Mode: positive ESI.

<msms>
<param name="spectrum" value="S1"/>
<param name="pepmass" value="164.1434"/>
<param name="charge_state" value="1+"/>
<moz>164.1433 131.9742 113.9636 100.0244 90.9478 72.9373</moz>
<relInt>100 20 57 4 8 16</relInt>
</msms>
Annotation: Likely inorganic or metal-containing ion. This scan alone may not settle the call. Confidence 0.78. Retention time: 6.7 min.

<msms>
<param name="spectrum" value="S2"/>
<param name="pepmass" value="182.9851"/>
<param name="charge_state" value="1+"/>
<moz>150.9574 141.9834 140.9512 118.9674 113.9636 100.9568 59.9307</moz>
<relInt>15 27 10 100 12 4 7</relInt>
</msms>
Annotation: Likely inorganic or metal-containing ion. Confidence 0.80. Retention time: 6.7 min.

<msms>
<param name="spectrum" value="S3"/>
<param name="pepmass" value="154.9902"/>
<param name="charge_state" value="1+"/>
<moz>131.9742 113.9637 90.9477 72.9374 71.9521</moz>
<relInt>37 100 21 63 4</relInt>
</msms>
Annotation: Likely inorganic or metal-containing ion. Confidence 0.80. Retention time: 6.7 min.

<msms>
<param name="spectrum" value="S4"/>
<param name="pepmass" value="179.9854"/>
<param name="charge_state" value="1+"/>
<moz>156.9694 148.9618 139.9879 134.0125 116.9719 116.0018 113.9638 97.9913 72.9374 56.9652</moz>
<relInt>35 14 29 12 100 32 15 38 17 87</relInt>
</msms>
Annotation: Likely inorganic or metal-containing ion. Confidence 0.80. Retention time: 6.8 min.

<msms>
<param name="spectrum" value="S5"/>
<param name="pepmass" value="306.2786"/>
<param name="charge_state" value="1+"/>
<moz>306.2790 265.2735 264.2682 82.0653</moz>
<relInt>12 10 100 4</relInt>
<ion>"C20H36NO+ (precursor)" "" "C18H34N+" "C5H8N+"</ion>
</msms>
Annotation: Tentative composition C20H36NO+. Confidence 0.74. Retention time: 6.8 min.

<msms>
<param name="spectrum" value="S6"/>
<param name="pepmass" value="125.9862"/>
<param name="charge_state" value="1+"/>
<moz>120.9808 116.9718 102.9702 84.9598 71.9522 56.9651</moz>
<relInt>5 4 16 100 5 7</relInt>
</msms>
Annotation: Likely inorganic or metal-containing ion. Confidence 0.80. Retention time: 6.8 min.

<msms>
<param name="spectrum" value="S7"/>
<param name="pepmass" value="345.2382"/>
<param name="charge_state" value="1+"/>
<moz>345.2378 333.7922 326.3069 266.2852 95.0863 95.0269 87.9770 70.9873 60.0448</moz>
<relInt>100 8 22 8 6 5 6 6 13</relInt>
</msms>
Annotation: Tentative composition C17H33N2O5+. This scan alone may not settle the call. Retention time: 6.9 min.

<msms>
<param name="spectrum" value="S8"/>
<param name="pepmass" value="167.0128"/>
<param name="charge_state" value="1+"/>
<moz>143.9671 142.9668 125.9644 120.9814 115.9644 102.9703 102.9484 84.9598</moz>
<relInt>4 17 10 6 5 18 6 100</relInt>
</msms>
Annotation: Likely inorganic or metal-containing ion. Confidence 0.80. Retention time: 7.0 min.

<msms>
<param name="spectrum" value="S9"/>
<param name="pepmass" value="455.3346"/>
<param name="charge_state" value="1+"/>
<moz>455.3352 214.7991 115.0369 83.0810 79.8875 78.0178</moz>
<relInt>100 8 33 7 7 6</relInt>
<ion>"C24H48NaO6+ (precursor)" "" "C3H8NaO3+" "" "" ""</ion>
</msms>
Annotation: Tentative composition C24H48NaO6+. Confidence 0.88. Retention time: 7.0 min.

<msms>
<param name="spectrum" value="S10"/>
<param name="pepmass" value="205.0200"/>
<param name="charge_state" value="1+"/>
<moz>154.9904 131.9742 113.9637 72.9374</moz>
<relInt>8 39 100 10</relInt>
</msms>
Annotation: Likely inorganic or metal-containing ion. Confidence 0.80. Retention time: 7.0 min.

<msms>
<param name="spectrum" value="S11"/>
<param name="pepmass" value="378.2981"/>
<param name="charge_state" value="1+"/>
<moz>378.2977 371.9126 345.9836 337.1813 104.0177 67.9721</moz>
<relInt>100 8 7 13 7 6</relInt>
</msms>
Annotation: The ion is C21H41NNaO3+. This ion alone may not settle the call. Retention time: 7.0 min.

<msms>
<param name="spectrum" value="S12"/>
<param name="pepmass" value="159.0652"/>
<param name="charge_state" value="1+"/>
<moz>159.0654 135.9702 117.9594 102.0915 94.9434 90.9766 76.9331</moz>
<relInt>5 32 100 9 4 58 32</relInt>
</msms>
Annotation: Likely inorganic or metal-containing ion. Confidence 0.80. Retention time: 7.1 min.

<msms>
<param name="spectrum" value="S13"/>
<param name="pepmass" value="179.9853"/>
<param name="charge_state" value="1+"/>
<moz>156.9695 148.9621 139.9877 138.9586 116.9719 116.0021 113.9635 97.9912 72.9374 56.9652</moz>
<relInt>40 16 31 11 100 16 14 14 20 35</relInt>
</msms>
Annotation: Likely inorganic or metal-containing ion. Confidence 0.80. Retention time: 7.1 min.

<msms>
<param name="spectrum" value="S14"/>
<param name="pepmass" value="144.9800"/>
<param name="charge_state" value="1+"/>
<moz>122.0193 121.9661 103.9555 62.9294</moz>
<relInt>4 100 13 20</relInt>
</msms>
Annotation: Likely inorganic or metal-containing ion. This scan alone may not settle the call. Confidence 0.78. Retention time: 7.1 min.

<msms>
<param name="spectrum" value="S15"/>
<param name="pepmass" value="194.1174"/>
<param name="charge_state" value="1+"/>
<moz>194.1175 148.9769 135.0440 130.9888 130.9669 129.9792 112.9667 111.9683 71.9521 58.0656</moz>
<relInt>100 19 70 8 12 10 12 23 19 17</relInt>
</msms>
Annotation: C11H16NO2+; most likely C11H16NO2 as [M]+. No structure assigned. Retention time: 7.2 min.

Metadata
Sample origin: Rattus norvegicus
MS platform: Q Exactive
Study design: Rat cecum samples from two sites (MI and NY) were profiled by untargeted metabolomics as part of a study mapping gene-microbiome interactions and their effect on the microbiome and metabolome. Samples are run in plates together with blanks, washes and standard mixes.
Setting: site MI
Method: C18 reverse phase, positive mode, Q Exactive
Material: cecum
Extract: 50% MeOH
Data set: CMI - SEED - Cecum Metabolomics
Accession: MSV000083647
